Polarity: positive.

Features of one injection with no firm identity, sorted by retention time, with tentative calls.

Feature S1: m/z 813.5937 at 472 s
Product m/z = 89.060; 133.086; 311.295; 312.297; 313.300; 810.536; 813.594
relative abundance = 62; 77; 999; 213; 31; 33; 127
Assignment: [M+H]+ of C42H84O14; a weak lead is CCCCCCCCCCCCCCCCCC(=O)OCCOCCOCCOCCOCCOCCOCCOCCOCCOCCOCCOCCO or something close to it. Class: Fatty Acyls.
Assigned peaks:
- m/z 89.060 C4H9O2+
- m/z 133.086 C6H13O3+
- m/z 311.295 C20H39O2+
- m/z 813.594 precursor
Ranked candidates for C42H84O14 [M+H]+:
- CCCCCCCCCCCCCCCCCC(=O)OCCOCCOCCOCCOCCOCCOCCOCCOCCOCCOCCOCCO (67%)
- not listed (33%)

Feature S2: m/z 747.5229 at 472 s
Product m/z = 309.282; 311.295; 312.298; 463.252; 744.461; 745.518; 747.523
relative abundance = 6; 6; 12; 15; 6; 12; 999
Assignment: Tentative composition C38H76NaO12+. This scan alone may not settle the call.

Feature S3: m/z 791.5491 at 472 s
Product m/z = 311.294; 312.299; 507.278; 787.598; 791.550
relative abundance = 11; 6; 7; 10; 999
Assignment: C40H80NaO13+; most likely C40H80O13 as [M+Na]+. No structure assigned. This ion alone may not settle the call.
Assigned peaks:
- m/z 311.294 C20H39O2+
- m/z 507.278 C22H44NaO11+
- m/z 791.550 precursor

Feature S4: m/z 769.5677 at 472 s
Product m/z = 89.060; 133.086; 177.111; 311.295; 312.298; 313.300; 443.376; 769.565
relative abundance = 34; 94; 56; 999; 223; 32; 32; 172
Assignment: [M+H]+ of C40H80O13; a weak lead is CCCCCCCCCCCCCCCCCC(=O)OCCOCCOCCOCCOCCOCCOCCOCCOCCOCCOCCO or something close to it.
Assigned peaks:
- m/z 133.086 C6H13O3+
- m/z 177.111 C8H17O4+
- m/z 311.295 C20H39O2+
- m/z 769.565 precursor
Ranked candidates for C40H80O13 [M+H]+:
- CCCCCCCCCCCCCCCCCC(=O)OCCOCCOCCOCCOCCOCCOCCOCCOCCOCCOCCO (66%)
- not listed (34%)

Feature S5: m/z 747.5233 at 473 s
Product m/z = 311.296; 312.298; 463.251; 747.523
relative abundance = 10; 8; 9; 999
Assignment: Tentative composition C38H76NaO12+. This scan alone may not settle the call.

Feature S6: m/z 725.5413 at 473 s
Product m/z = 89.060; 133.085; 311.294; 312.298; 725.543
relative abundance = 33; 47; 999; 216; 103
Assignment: [M+H]+ of C38H76O12; a weak lead is CCCCCCCCCCCCCCCCCC(=O)OCCOCCOCCOCCOCCOCCOCCOCCOCCOCCO or something close to it.
Assigned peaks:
- m/z 133.085 C6H13O3+
- m/z 311.294 C20H39O2+
- m/z 725.543 precursor
Ranked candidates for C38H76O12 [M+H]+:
- CCCCCCCCCCCCCCCCCC(=O)OCCOCCOCCOCCOCCOCCOCCOCCOCCOCCO (58%)
- not listed (42%)

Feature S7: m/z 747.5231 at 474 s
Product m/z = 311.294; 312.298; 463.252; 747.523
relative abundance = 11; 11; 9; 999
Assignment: Tentative composition C38H76NaO12+.
Assigned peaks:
- m/z 311.294 C20H39O2+
- m/z 463.252 C20H40NaO10+
- m/z 747.523 precursor

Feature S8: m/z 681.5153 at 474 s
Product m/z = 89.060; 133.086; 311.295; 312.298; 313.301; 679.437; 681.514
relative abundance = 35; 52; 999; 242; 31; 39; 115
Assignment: [M+H]+ of C36H72O11; a weak lead is CCCCCCCCCCCCCCCCCC(=O)OCCOCCOCCOCCOCCOCCOCCOCCOCCO or something close to it. Class: Fatty Acyls.
Assigned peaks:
- m/z 133.086 C6H13O3+
- m/z 311.295 C20H39O2+
- m/z 681.514 precursor
Ranked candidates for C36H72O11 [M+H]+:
- CCCCCCCCCCCCCCCCCC(=O)OCCOCCOCCOCCOCCOCCOCCOCCOCCO (67%)
- not listed (33%)
